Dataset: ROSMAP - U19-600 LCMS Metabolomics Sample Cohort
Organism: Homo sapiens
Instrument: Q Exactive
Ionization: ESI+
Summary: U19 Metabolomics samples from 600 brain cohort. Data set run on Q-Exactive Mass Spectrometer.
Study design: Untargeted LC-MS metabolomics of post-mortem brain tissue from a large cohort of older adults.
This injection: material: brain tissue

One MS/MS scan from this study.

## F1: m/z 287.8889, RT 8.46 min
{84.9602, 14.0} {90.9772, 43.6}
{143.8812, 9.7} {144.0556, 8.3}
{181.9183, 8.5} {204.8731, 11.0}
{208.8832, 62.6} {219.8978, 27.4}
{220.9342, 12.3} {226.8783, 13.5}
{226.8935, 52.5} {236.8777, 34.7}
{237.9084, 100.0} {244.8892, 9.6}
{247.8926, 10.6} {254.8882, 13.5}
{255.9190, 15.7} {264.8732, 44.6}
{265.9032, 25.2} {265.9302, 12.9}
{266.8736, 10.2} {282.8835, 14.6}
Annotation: Likely inorganic or metal-containing ion. Estimated probability 0.80.
